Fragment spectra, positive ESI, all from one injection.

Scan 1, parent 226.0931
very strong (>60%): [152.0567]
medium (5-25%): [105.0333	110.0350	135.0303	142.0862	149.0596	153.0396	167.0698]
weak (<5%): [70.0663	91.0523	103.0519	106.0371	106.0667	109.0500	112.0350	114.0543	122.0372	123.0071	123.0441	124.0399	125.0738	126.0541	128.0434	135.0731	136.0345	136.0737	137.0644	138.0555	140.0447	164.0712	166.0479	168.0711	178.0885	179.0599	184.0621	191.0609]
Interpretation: Likely Acyclovir, Nc1nc(O)c2ncn(COCCO)c2n1 (C8H11N5O3, [M+H]+). Class: Imidazopyrimidines. Observed at 22 s.
Fragment ions: 70.0663 = C4H8N+; 110.0350 = C4H4N3O+; 135.0303 = C5H3N4O+ (C3H9NO2 lost); 152.0567 = C5H6N5O+ (*n1cnc2c(O)nc(N)nc21); 153.0396 = C5H5N4O2+ (C3H7NO lost)
Ranked candidates for C8H11N5O3 [M+H]+: Acyclovir, Nc1nc(O)c2ncn(COCCO)c2n1 (0.89); not listed (0.11)

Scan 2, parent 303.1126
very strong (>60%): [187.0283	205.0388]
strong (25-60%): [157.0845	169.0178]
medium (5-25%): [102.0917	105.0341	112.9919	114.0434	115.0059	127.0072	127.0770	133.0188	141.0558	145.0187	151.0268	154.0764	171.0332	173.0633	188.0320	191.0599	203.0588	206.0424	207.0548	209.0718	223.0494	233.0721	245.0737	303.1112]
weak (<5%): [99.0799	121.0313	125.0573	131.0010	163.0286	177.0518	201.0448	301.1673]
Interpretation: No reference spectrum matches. Candidate ion formulas, none certain: C16H16FN2O3+, score 0.59; C11H19N4O4S+, score 0.11. Top candidate: [M+H]+ of C16H15FN2O3. If C16H16FN2O3+: fragment formulas: 245.0737 C13H10FN2O2+, 157.0845 C8H13O3+, 141.0558 C7H9O3+, 127.0770 C7H11O2+, 99.0799 C6H11O+. Observed at 45 s.

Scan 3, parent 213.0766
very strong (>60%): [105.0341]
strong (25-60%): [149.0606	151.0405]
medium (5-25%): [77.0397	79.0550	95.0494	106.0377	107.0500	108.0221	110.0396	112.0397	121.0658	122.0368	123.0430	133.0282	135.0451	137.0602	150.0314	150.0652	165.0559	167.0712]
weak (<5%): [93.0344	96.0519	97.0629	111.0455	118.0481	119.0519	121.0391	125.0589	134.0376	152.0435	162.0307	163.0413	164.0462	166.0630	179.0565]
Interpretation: Ion C10H13O5+, likely [M+H]+ of C10H12O5; structure open. Observed at 55 s.
Fragment ions: 77.0397 = C6H5+; 79.0550 = C6H7+; 95.0494 = C6H7O+; 105.0341 = C7H5O+; 107.0500 = C7H7O+; 121.0658 = C8H9O+ (C2H4O4 lost); 123.0430 = C7H7O2+ (C3H6O3 lost); 125.0589 = C7H9O2+ (C3H4O3 lost); 133.0282 = C8H5O2+ (C2H8O3 lost); 135.0451 = C8H7O2+ (C2H6O3 lost); 137.0602 = C8H9O2+ (C2H4O3 lost); 149.0606 = C9H9O2+ (CH2O2 + H2O lost); 151.0405 = C8H7O3+ (C2H6O2 lost); 165.0559 = C9H9O3+ (CH4O2 lost); 167.0712 = C9H11O3+ (CH2O2 lost)

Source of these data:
Organism: Homo sapiens
MS platform: maXis
Preparation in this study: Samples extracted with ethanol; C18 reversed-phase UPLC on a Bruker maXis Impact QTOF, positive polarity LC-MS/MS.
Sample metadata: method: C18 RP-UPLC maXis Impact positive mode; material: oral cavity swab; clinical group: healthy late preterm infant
